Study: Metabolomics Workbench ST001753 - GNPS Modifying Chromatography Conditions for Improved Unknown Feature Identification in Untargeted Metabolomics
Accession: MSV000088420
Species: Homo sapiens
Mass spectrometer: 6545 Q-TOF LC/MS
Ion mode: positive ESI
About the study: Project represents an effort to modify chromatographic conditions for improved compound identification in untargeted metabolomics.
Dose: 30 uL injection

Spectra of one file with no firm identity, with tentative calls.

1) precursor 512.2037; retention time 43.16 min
494.191|100% C26H28N3O7+ (H2O lost)
476.180|28% C26H26N3O6+ (2 H2O lost)
466.195|21% C25H28N3O6+ (CH2O2 lost)
495.195|11%
512.202|8% C26H30N3O8+ precursor
313.117|5% C17H17N2O4+ (C9H13NO4 lost)
448.187|4%
477.185|4%
467.202|3%
319.128|3%
Call: Ion C26H30N3O8+, likely [M+H]+ of C26H29N3O8; structure open.

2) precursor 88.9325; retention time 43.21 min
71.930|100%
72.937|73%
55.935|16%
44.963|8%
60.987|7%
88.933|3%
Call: Reads as inorganic or metal-containing ion.

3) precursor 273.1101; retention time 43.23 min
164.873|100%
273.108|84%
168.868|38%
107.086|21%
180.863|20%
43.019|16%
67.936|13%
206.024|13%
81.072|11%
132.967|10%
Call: Composition C14H18NaO4+; not identified further. Another ion of the same compound would help confirm this. Much of the strong signal is not assigned to this ion.

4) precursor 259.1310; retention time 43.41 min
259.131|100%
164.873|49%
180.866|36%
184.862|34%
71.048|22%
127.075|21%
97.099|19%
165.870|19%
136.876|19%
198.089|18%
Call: Tentative composition C14H20NaO3+. This scan alone may not settle the call. Much of the strong signal is not assigned to this ion.

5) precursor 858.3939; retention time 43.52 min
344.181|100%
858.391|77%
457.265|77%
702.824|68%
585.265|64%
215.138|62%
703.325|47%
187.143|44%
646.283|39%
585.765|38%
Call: Not annotated.

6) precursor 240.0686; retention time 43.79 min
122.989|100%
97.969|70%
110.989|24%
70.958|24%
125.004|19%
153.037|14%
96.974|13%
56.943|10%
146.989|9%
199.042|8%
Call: Reads as iron adduct ion (FeC10H18NO2+).

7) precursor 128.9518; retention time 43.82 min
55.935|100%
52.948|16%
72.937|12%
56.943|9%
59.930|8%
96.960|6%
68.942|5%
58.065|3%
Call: Reads as inorganic or metal-containing ion.

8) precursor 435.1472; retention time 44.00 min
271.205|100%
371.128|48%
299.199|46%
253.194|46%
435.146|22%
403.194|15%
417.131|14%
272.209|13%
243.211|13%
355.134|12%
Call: Precursor loses CH2O2 + H2O to 371.128.

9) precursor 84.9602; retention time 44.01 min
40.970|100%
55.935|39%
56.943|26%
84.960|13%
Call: Reads as inorganic or metal-containing ion.

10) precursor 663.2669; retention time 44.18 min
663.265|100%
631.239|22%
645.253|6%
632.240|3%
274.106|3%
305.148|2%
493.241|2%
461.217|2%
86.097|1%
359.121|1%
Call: Precursor loses H2O to 645.253, CH4O to 631.239. By mass alone: 86.097 C5H12N+.

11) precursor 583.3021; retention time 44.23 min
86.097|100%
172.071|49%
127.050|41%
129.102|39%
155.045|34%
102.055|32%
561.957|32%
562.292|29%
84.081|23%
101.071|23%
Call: By mass alone: 172.071 C6H10N3O3+, 155.045 C6H7N2O3+, 129.102 C6H13N2O+, 127.050 C5H7N2O2+, 102.055 C4H8NO2+, 101.071 C4H9N2O+, 86.097 C5H12N+, 84.081 C5H10N+.

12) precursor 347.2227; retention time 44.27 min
329.209|100%
347.222|68% C21H31O4+ precursor
97.064|58% C6H9O+
293.189|49%
95.086|48% C7H11+
123.081|48% C8H11O+
107.085|47% C8H11+
311.199|43%
109.066|41%
121.064|37%
Call: Tentatively Corticosterone, CC12CCC(=O)C=C1CCC1C2C(O)CC2(C)C(C(=O)CO)CCC12 (C21H30O4, [M+H]+).
Ranked candidates for C21H30O4 [M+H]+: Corticosterone, CC12CCC(=O)C=C1CCC1C2C(O)CC2(C)C(C(=O)CO)CCC12 (70%); not listed (30%)

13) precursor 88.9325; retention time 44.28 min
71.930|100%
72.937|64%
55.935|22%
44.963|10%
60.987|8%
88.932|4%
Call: Reads as inorganic or metal-containing ion.

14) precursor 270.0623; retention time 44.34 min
255.038|100% C11H13NO2S2+•
252.050|95% C12H14NOS2+ (H2O lost)
270.061|27% C12H16NO2S2+ precursor
237.026|11%
236.021|11%
194.981|6%
222.005|4%
57.070|4%
152.107|3%
Call: Tentative composition C12H16NO2S2+.

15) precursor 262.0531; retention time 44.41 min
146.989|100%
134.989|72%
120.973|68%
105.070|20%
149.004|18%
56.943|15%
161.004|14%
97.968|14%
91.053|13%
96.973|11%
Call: Reads as iron adduct ion (FeC12H16NO2+).

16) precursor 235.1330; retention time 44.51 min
149.060|100% C9H9O2+ (C5H10O lost)
161.098|54%
133.064|46% C9H9O+ (C5H10O2 lost)
175.111|43% C12H15O+ (C2H4O2 lost)
121.028|40% C7H5O2+ (C7H14O lost)
71.049|27% C4H7O+ (C10H12O2 lost)
43.054|25% C3H7+ (C11H12O3 lost)
177.089|25%
91.054|20% C7H7+ (C7H12O3 lost)
85.065|18% C5H9O+ (C9H10O2 lost)
Call: Ion C14H19O3+, likely [M+H]+ of C14H18O3; structure open.
Ranked candidates for C14H18O3 [M+H]+: 1-(4-ethoxyphenyl)hexane-1,5-dione, CCOc1ccc(C(=O)CCCC(C)=O)cc1 (47%); not listed (53%)

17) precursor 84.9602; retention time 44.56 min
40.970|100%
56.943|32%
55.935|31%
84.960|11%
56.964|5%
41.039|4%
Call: Reads as inorganic or metal-containing ion.

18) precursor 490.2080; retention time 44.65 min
314.175|100% C19H24NO3+ (C6H8O6 lost)
229.085|62% C14H13O3+
112.075|54% C6H10NO+
86.097|12% C5H12N+
408.121|9%
490.203|7% C25H32NO9+ precursor
230.091|5%
278.245|4%
197.060|4% C13H9O2+
201.092|4%
Call: Ion C25H32NO9+, likely [M+H]+ of C25H31NO9; structure open.
Ranked candidates for C25H31NO9 [M+H]+: COc1cc(C=CC=CC=CC(=O)N2CCCCC2)ccc1OC1OC(C(=O)O)C(O)C(O)C1O (in silico) (15%); not listed (85%)

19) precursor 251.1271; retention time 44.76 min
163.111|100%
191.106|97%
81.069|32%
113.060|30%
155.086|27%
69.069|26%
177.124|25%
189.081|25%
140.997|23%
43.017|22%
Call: By mass alone: 113.060 C6H9O2+, 43.017 C2H3O+.

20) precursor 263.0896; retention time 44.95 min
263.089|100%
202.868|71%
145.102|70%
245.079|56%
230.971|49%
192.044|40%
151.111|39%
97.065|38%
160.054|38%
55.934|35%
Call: Precursor loses H2O to 245.079. By mass alone: 151.111 C10H15O+, 97.065 C6H9O+.

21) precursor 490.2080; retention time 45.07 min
314.175|100% C19H24NO3+ (C6H8O6 lost)
229.086|76% C14H13O3+
112.076|39% C6H10NO+
315.179|10%
86.096|7% C5H12N+
201.091|6% C13H13O2+
169.064|6% C12H9O+
84.081|5% C5H10N+
197.058|4%
164.107|4% C10H14NO+
Call: Ion C25H32NO9+, likely [M+H]+ of C25H31NO9; structure open. Class: Organooxygen compounds.
Ranked candidates for C25H31NO9 [M+H]+: COc1cc(C=CC=CC=CC(=O)N2CCCCC2)ccc1OC1OC(C(=O)O)C(O)C(O)C1O (in silico) (15%); not listed (85%)

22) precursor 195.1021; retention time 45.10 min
71.050|100% C4H7O+ (C7H8O2 lost)
43.055|81% C3H7+ (C8H8O3 lost)
55.018|60% C3H3O+ (C8H12O2 lost)
177.091|56% C11H13O2+ (H2O lost)
163.075|50% C10H11O2+ (CH4O lost)
195.101|47% C11H15O3+ precursor
135.044|29% C8H7O2+ (C3H8O lost)
67.055|29% C5H7+ (C6H8O3 lost)
95.085|27% C7H11+ (C4H4O3 lost)
43.018|26% C2H3O+ (C9H12O2 lost)
Call: Ion C11H15O3+, likely [M+H]+ of C11H14O3; structure open.

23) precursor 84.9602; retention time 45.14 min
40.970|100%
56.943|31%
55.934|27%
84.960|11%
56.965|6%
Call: Reads as inorganic or metal-containing ion.

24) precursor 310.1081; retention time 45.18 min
292.096|100% C18H14NO3+ (H2O lost)
119.049|55% C8H7O+ (C10H9NO3 lost)
250.086|43% C16H12NO2+ (C2H4O2 lost)
310.107|33% C18H16NO4+ precursor
103.054|28% C8H7+
222.091|20% C15H12NO+ (C3H4O3 lost)
120.046|4%
293.099|3%
Call: Tentatively O=C(O)CCc1nc(-c2ccc(O)cc2)c(-c2ccccc2)o1 (C18H15NO4, [M+H]+).
Ranked candidates for C18H15NO4 [M+H]+: O=C(O)CCc1nc(-c2ccc(O)cc2)c(-c2ccccc2)o1 (54%); O=C(O)CCc1nc(-c2ccccc2)c(-c2ccc(O)cc2)o1 (11%); not listed (35%)

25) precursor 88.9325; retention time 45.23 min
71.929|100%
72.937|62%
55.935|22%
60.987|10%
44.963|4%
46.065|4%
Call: Reads as inorganic or metal-containing ion.

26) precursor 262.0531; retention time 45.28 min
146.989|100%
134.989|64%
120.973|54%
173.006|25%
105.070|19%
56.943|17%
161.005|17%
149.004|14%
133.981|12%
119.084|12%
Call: Reads as iron adduct ion (FeC12H16NO2+).

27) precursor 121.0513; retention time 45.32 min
121.051|100% C5H5N4+ precursor
94.040|61% C4H4N3+ (HCN lost)
67.029|18% C3H3N2+ (C2H2N2 lost)
52.019|6% C3H2N+ (C2H3N3 lost)
43.030|5%
55.054|5%
77.039|4%
79.053|4%
93.070|3%
119.083|2%
Call: Likely Purine, c1ncc2nc[nH]c2n1 (C5H4N4, [M+H]+).
Ranked candidates for C5H4N4 [M+H]+: Purine, c1ncc2nc[nH]c2n1 (83%); not listed (17%)

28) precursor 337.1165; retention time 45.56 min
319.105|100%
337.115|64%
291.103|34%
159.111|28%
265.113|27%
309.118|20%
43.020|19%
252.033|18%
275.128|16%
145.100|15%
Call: Composition C17H18N2NaO4+; not identified further. Another ion of the same compound would help confirm this.

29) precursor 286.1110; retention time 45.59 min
72.081|100% C4H10N+
121.027|46%
184.990|43% C7H5O4S+ from *S(=O)(=O)c1ccc(C(=O)O)cc1
164.873|38%
202.016|27% C7H8NO4S+ (C6H12 lost)
100.113|22% C6H14N+ from *N(CCC)CCC
43.054|20% C3H7+
58.065|12% C3H8N+
244.063|10% C10H14NO4S+ (C3H6 lost)
240.141|7%
Call: Likely probenecid, CCCN(CCC)S(=O)(=O)c1ccc(C(=O)O)cc1 (C13H19NO4S, [M+H]+).
Ranked candidates for C13H19NO4S [M+H]+: probenecid, CCCN(CCC)S(=O)(=O)c1ccc(C(=O)O)cc1 (84%); 3-(dipropylsulfamoyl)benzoic acid, CCCN(CCC)S(=O)(=O)c1cccc(C(=O)O)c1 (12%); not listed (4%)

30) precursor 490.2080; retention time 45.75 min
314.174|100% C19H24NO3+ (C6H8O6 lost)
229.086|95% C14H13O3+
112.075|46% C6H10NO+
86.097|11% C5H12N+
201.092|10% C13H13O2+
315.178|9%
84.081|5% C5H10N+
169.062|5%
230.085|5%
159.027|4%
Call: Ion C25H32NO9+, likely [M+H]+ of C25H31NO9; structure open.
Ranked candidates for C25H31NO9 [M+H]+: COc1cc(C=CC=CC=CC(=O)N2CCCCC2)ccc1OC1OC(C(=O)O)C(O)C(O)C1O (in silico) (15%); not listed (85%)

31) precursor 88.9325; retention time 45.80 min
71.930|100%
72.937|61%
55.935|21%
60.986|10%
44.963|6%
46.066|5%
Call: Reads as inorganic or metal-containing ion.

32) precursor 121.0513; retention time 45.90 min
121.050|100% C5H5N4+ precursor
94.040|63% C4H4N3+ (HCN lost)
67.029|19% C3H3N2+ (C2H2N2 lost)
52.019|3% C3H2N+ (C2H3N3 lost)
62.983|2%
43.029|2%
Call: Likely Purine, c1ncc2nc[nH]c2n1 (C5H4N4, [M+H]+).
Ranked candidates for C5H4N4 [M+H]+: Purine, c1ncc2nc[nH]c2n1 (85%); not listed (15%)

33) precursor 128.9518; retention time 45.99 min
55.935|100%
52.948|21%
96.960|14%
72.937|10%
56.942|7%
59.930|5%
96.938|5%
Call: Reads as inorganic or metal-containing ion.

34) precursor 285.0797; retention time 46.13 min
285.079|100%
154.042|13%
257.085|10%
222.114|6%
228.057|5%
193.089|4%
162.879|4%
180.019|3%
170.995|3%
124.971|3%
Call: Ion C16H14ClN2O+, likely [M+H]+ of C16H13ClN2O; structure open.
